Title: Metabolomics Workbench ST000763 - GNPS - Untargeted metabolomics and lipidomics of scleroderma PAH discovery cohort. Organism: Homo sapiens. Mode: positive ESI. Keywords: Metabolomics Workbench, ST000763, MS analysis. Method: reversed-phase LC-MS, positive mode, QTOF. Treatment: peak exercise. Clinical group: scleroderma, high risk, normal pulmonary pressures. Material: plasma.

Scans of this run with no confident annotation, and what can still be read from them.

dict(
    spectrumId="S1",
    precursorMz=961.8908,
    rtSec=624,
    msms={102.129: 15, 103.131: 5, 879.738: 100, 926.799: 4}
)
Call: Tentative composition C60H117N2O6+. Another ion of the same compound would help confirm this.

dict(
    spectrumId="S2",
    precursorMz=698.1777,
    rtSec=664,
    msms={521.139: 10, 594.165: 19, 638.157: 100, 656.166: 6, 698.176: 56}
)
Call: Losses from the precursor: C2H4O2 to 638.157. Ranked ion formulas (unconfirmed): C26H36NO21+ 0.49.

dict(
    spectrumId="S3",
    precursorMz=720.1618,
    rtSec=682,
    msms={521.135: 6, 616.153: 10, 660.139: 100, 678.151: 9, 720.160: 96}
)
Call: Ranked ion formulas (unconfirmed): C28H34NO21+ 0.70. If C28H34NO21+: fragments: 678.151 C26H32NO20+, 660.139 C26H30NO19+, 616.153 C25H30NO17+.

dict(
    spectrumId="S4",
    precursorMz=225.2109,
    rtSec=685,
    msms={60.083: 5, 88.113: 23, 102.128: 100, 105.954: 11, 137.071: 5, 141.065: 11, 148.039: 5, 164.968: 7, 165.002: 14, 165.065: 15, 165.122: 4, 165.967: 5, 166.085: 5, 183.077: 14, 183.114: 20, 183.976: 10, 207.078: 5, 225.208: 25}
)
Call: No confident match or formula.

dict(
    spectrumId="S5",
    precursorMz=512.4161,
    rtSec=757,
    msms={88.113: 5, 89.061: 3, 102.130: 3, 133.086: (6, "C6H13O3+"), 177.112: (3, "C8H17O4+"), 238.952: 1, 269.958: 2, 287.970: 2, 327.200: (31, "C14H31O8+"), 400.093: 2, 430.238: 5, 452.209: 2, 495.386: 10, 512.417: (100, "precursor")}
)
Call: Tentative composition C26H58NO8+. The call may need more than this one scan. (p = 0.56).
Ranked candidates for C26H54O8 [M+NH4]+: Dodecylheptaglycol, CCCCCCCCCCCCOCCOCCOCCOCCOCCOCCOCCO 0.33; not listed 0.67

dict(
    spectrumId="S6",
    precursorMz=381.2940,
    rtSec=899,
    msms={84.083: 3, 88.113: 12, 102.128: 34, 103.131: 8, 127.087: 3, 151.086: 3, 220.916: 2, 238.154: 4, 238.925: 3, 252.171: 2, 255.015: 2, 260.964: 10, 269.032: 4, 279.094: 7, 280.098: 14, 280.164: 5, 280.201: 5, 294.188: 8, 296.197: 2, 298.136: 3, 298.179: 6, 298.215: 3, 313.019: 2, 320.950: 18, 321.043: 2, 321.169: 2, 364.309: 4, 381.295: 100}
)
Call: Small ions: 102.128 C6H16N+, 88.113 C5H14N+.

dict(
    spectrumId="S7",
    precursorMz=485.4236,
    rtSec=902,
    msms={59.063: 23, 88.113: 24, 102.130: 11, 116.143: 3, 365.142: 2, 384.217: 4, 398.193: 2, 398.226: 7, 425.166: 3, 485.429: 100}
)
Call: Small ions: 116.143 C7H18N+, 88.113 C5H14N+.

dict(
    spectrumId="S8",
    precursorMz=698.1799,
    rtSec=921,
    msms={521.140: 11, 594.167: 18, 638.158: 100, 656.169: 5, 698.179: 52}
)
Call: Losses from the precursor: C2H4O2 to 638.158. Ranked ion formulas (unconfirmed): C44H28NO8+ 0.09.

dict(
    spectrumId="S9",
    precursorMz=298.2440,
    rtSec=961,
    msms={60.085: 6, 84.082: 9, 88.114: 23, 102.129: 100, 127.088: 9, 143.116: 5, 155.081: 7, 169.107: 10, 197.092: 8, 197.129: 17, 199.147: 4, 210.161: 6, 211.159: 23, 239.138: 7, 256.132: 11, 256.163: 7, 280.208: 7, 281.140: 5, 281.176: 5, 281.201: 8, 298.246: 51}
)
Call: Small ions: 84.082 C5H10N+.

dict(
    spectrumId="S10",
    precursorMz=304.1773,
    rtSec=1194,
    msms={69.035: (6, "C4H5O+"), 88.113: 11, 98.978: 5, 113.060: (100, "C6H9O2+"), 140.037: 5, 159.071: 4, 175.019: 6, 183.955: 6, 200.096: 6, 262.982: 19, 287.149: (33, "C14H23O6+ (NH3 lost)"), 304.176: (87, "precursor")}
)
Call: Tentatively C=C(C)C(=O)OCCOCCOCCOC(=O)C(=C)C or a related isomer (C14H22O6, [M+NH4]+). (p = 0.52).
Ranked candidates for C14H22O6 [M+NH4]+: C=C(C)C(=O)OCCOCCOCCOC(=O)C(=C)C 0.42; not listed 0.58
